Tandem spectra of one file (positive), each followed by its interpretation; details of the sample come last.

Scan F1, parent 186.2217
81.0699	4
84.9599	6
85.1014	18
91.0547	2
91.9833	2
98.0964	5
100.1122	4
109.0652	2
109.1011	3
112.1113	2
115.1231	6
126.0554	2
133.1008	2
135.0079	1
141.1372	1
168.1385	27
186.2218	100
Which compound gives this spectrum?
Composition C12H28N+; not identified further. It comes off at 523 s.

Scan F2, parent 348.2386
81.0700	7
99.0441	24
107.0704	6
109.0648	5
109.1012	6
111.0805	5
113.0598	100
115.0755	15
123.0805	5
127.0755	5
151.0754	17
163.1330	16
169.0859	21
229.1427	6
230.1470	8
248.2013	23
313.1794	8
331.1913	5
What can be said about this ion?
Tentative composition C17H34NO6+. Confidence 0.51. It comes off at 524 s.
Fragment ions: 248.2013 C16H26NO+ | 169.0859 C9H13O3+ | 163.1330 C8H19O3+ | 151.0754 C9H11O2+ | 127.0755 C7H11O2+ | 123.0805 C8H11O+ | 115.0755 C6H11O2+ | 113.0598 C6H9O2+ | 111.0805 C7H11O+ | 109.1012 C8H13+ | 109.0648 C7H9O+ | 107.0704 C4H11O3+ | 99.0441 C5H7O2+ | 81.0700 C6H9+

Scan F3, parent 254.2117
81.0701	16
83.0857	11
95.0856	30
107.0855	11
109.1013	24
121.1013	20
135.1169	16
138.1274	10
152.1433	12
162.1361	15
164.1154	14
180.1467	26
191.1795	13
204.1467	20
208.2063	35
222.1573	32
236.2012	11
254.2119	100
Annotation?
Tentative composition C15H28NO2+. Confidence 0.67. It comes off at 535 s.
Fragment ions: 254.2119 precursor | 236.2012 C15H26NO+ | 208.2063 C14H26N+ | 191.1795 C14H23+ | 152.1433 C10H18N+ | 138.1274 C9H16N+ | 135.1169 C10H15+ | 121.1013 C9H13+ | 109.1013 C8H13+ | 107.0855 C8H11+ | 95.0856 C7H11+ | 83.0857 C6H11+ | 81.0701 C6H9+

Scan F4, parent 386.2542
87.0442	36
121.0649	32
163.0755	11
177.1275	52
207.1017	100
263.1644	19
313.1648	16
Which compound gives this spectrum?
[M+NH4]+ of C20H32O6, probably Cc1cc(CCC(=O)OCCOCCOCCO)cc(C(C)(C)C)c1O. Likely class: Benzene and substituted derivatives. Confidence 0.80. It comes off at 536 s.
Ranked candidates for C20H32O6 [M+NH4]+: Cc1cc(CCC(=O)OCCOCCOCCO)cc(C(C)(C)C)c1O (0.80) | not listed (0.20)
Fragment ions: 313.1648 C16H25O6+ (piece *c1cc(CCC(=O)OCCOCCOCCO)cc(C)c1O) | 207.1017 C12H15O3+ | 177.1275 C12H17O+ (piece *Cc1cc(C)c(O)c(C(C)(C)C)c1) | 163.0755 C10H11O2+ | 121.0649 C8H9O+ | 87.0442 C4H7O2+

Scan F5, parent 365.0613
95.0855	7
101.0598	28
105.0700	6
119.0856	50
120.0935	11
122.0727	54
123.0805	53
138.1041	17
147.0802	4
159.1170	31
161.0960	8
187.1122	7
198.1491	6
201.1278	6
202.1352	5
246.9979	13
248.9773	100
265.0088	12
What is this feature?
Low-mass fragments fit 161.0960 C11H13O+, 159.1170 C12H15+, 123.0805 C8H11O+, 119.0856 C9H11+, 105.0700 C8H9+, 101.0598 C5H9O2+, 95.0855 C7H11+. Formula candidates: C18H18ClO4S+ 0.25; C15H18BrN4O2+ 0.14; C19H18KO3S+ 0.09. It comes off at 538 s.

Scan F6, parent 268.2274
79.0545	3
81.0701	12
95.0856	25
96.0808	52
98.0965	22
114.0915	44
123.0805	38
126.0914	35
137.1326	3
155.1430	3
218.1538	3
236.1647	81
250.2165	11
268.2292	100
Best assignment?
Precursor loses H2O to 250.2165. Low-mass fragments fit 126.0914 C7H12NO+, 123.0805 C8H11O+, 114.0915 C6H12NO+, 98.0965 C6H12N+, 96.0808 C6H10N+, 95.0856 C7H11+, 81.0701 C6H9+. It comes off at 539 s.

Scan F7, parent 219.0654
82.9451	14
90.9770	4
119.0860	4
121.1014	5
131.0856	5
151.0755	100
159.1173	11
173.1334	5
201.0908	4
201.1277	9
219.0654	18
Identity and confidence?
Tentative composition C12H11O4+. Confidence 0.77. It comes off at 539 s.
Fragment ions: 219.0654 precursor | 131.0856 C10H11+ | 119.0860 C9H11+

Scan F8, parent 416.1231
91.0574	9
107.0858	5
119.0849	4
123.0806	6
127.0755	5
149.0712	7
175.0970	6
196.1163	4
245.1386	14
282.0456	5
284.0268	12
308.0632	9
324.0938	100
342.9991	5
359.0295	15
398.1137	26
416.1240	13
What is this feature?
Precursor loses H2O to 398.1137. Low-mass fragments fit 123.0806 C8H11O+. It comes off at 544 s.

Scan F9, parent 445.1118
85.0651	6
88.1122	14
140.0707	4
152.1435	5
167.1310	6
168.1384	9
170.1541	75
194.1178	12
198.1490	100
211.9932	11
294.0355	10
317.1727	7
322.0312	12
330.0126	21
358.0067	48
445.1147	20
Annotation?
Low-mass fragments fit 170.1541 C10H20NO+, 168.1384 C10H18NO+, 88.1122 C5H14N+, 85.0651 C5H9O+. It comes off at 544 s.

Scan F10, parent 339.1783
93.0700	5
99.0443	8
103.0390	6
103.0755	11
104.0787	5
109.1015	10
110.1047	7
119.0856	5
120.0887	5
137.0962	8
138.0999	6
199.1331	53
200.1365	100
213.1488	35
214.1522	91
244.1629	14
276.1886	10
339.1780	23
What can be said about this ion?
Composition C16H28NaO6+; not identified further. Another ion of the same compound would help confirm this. It comes off at 564 s.

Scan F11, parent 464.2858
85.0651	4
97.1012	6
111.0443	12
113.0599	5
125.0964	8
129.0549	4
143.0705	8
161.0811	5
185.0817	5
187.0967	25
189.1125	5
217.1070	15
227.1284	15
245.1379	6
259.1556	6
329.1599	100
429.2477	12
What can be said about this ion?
Ion C22H42NO9+, likely [M+NH4]+ of C22H38O9; structure open. Some main peaks are unassigned, so the spectrum may be mixed. It comes off at 566 s.

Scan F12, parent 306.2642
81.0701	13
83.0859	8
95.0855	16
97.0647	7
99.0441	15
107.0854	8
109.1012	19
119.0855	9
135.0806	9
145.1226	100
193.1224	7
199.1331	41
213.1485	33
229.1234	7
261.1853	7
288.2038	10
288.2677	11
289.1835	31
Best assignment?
Tentative composition C16H36NO4+. This scan alone may not settle the call. Confidence 0.73. It comes off at 568 s.
Fragment ions: 145.1226 C8H17O2+ | 135.0806 C9H11O+ | 119.0855 C9H11+ | 109.1012 C8H13+ | 107.0854 C8H11+ | 99.0441 C5H7O2+ | 97.0647 C6H9O+ | 95.0855 C7H11+ | 83.0859 C6H11+ | 81.0701 C6H9+

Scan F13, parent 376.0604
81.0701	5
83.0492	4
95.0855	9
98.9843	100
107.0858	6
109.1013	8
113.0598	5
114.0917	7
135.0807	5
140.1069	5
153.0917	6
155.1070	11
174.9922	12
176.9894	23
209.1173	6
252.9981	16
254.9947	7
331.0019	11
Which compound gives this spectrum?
Precursor loses C2H7N to 331.0019. Low-mass fragments fit 155.1070 C9H15O2+, 135.0807 C9H11O+, 114.0917 C6H12NO+, 113.0598 C6H9O2+, 109.1013 C8H13+, 107.0858 C8H11+, 95.0855 C7H11+, 81.0701 C6H9+. It comes off at 569 s.

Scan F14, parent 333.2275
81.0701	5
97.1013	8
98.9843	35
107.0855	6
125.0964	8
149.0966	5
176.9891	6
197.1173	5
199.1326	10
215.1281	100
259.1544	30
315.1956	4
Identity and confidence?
Ion C17H33O6+, likely [M+H]+ of C17H32O6; structure open. Confidence 0.75. It comes off at 572 s.
Ranked candidates for C17H32O6 [M+H]+: 9-[2-(2-butoxyethoxy)ethoxy]-9-oxononanoic acid, CCCCOCCOCCOC(=O)CCCCCCCC(=O)O (0.10) | not listed (0.90)
Fragment ions: 259.1544 C13H23O5+ | 215.1281 C11H19O4+ | 199.1326 C11H19O3+ | 149.0966 C10H13O+ | 125.0964 C8H13O+ | 107.0855 C8H11+ | 97.1013 C7H13+ | 81.0701 C6H9+

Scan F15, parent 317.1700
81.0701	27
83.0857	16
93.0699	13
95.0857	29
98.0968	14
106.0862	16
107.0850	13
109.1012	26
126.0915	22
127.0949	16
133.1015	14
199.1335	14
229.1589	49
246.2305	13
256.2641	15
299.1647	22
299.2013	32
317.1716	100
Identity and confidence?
Low-mass fragments fit 133.1015 C10H13+, 126.0915 C7H12NO+, 109.1012 C8H13+, 106.0862 C4H12NO2+, 98.0968 C6H12N+, 95.0857 C7H11+, 93.0699 C7H9+, 83.0857 C6H11+, 81.0701 C6H9+. It comes off at 575 s.

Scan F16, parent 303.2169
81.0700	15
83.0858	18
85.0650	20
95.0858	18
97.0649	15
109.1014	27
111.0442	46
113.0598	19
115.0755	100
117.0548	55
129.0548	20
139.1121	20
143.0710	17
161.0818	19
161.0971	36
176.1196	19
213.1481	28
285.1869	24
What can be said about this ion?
Ion C16H31O5+, likely [M+H]+ of C16H30O5; structure open. Confidence 0.89. It comes off at 576 s.
Fragment ions: 213.1481 C12H21O3+ | 161.0971 C11H13O+ | 161.0818 C7H13O4+ | 143.0710 C7H11O3+ | 139.1121 C9H15O+ | 129.0548 C6H9O3+ | 117.0548 C5H9O3+ | 115.0755 C6H11O2+ | 113.0598 C6H9O2+ | 111.0442 C6H7O2+ | 109.1014 C8H13+ | 97.0649 C6H9O+ | 95.0858 C7H11+ | 85.0650 C5H9O+ | 83.0858 C6H11+ | 81.0700 C6H9+

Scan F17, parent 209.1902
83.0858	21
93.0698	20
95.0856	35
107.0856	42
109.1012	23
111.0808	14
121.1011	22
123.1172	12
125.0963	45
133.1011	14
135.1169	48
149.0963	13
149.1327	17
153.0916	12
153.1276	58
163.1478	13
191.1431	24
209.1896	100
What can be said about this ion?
Composition C14H25O+; not identified further. Confidence 1.00. It comes off at 576 s.
Ranked candidates for C14H26O2 [M+H-H2O]+: 2,4,7,9-Tetramethyl-5-decyne-4,7-diol, CC(C)CC(C)(O)C#CC(C)(O)CC(C)C (0.30) | not listed (0.70)
Fragment ions: 209.1896 precursor | 163.1478 C12H19+ | 153.1276 C10H17O+ | 149.1327 C11H17+ | 135.1169 C10H15+ | 125.0963 C8H13O+ | 123.1172 C9H15+ | 121.1011 C9H13+ | 111.0808 C7H11O+ | 109.1012 C8H13+ | 107.0856 C8H11+ | 95.0856 C7H11+ | 93.0698 C7H9+ | 83.0858 C6H11+

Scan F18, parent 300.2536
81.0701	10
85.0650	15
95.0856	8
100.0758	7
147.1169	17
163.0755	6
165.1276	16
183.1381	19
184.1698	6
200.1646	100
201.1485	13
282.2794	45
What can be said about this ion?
Tentative composition C17H34NO3+. Confidence 0.88. It comes off at 578 s.
Fragment ions: 201.1485 C11H21O3+ | 200.1646 C11H22NO2+ | 184.1698 C11H22NO+ | 183.1381 C11H19O2+ | 165.1276 C11H17O+ | 147.1169 C11H15+ | 100.0758 C5H10NO+ | 95.0856 C7H11+ | 85.0650 C5H9O+ | 81.0701 C6H9+

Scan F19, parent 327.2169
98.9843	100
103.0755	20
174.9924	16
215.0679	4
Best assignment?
Composition C18H31O5+; not identified further. Another ion of the same compound would help confirm this. Some main peaks are unassigned, so the spectrum may be mixed. It comes off at 581 s.

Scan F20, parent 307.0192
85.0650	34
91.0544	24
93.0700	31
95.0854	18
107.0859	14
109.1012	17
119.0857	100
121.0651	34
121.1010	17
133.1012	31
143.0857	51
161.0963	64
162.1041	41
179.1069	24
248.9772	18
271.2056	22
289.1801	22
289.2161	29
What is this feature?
Low-mass fragments fit 95.0854 C7H11+, 93.0700 C7H9+, 91.0544 C7H7+, 85.0650 C5H9O+. It comes off at 582 s.

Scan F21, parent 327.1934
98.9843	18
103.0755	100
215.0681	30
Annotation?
Tentative composition C14H32O6P+. Confidence 0.75. It comes off at 583 s.
Fragment ions: 215.0681 C6H16O6P+ | 103.0755 C5H11O2+ | 98.9843 H4O4P+

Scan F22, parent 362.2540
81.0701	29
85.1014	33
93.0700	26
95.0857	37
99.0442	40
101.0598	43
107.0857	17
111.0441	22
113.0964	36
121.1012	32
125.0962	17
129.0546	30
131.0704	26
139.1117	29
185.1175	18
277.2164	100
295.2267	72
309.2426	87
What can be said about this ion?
Tentative composition C18H36NO6+. Another ion of the same compound would help confirm this. Confidence 0.89. It comes off at 583 s.
Fragment ions: 185.1175 C10H17O3+ | 139.1117 C9H15O+ | 131.0704 C6H11O3+ | 129.0546 C6H9O3+ | 125.0962 C8H13O+ | 121.1012 C9H13+ | 113.0964 C7H13O+ | 111.0441 C6H7O2+ | 107.0857 C8H11+ | 101.0598 C5H9O2+ | 99.0442 C5H7O2+ | 95.0857 C7H11+ | 93.0700 C7H9+ | 85.1014 C6H13+ | 81.0701 C6H9+

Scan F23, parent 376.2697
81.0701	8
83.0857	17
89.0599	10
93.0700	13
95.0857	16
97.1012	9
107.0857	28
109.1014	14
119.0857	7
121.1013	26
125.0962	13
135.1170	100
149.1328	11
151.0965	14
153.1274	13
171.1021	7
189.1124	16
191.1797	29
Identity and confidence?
Ion C19H38NO6+, likely [M+NH4]+ of C19H34O6; structure open. Confidence 0.71. It comes off at 587 s.
Fragment ions: 191.1797 C14H23+ | 189.1124 C9H17O4+ | 171.1021 C9H15O3+ | 153.1274 C10H17O+ | 151.0965 C6H15O4+ | 149.1328 C11H17+ | 135.1170 C10H15+ | 125.0962 C8H13O+ | 121.1013 C9H13+ | 119.0857 C9H11+ | 109.1014 C8H13+ | 107.0857 C8H11+ | 97.1012 C7H13+ | 95.0857 C7H11+ | 93.0700 C7H9+ | 89.0599 C4H9O2+ | 83.0857 C6H11+ | 81.0701 C6H9+

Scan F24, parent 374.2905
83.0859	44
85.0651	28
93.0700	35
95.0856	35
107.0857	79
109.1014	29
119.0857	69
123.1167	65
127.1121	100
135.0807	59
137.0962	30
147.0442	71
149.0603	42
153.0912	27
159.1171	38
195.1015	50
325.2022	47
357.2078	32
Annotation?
Tentative composition C20H40NO5+. Confidence 0.57. It comes off at 588 s.
Fragment ions: 195.1015 C11H15O3+ | 159.1171 C12H15+ | 153.0912 C9H13O2+ | 149.0603 C9H9O2+ | 147.0442 C9H7O2+ | 137.0962 C9H13O+ | 135.0807 C9H11O+ | 127.1121 C8H15O+ | 123.1167 C9H15+ | 119.0857 C9H11+ | 109.1014 C8H13+ | 107.0857 C8H11+ | 95.0856 C7H11+ | 93.0700 C7H9+ | 85.0651 C5H9O+ | 83.0859 C6H11+

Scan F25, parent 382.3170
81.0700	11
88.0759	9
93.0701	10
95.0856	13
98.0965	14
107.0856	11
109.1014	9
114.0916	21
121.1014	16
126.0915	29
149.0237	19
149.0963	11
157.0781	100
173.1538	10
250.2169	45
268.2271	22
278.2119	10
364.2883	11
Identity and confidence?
Low-mass fragments fit 173.1538 C10H21O2+, 149.0963 C10H13O+, 126.0915 C7H12NO+, 121.1014 C9H13+, 114.0916 C6H12NO+, 109.1014 C8H13+, 107.0856 C8H11+, 98.0965 C6H12N+, 95.0856 C7H11+, 93.0701 C7H9+, 88.0759 C4H10NO+, 81.0700 C6H9+. It comes off at 589 s.

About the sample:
Source given for the study: environmental samples
MS platform: Q Exactive
Study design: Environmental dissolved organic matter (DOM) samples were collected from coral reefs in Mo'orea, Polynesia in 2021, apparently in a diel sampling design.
Setting: coral reef
Material: reef water dissolved organic matter
Study: Moorea2021 Diel PearlJam Recharge
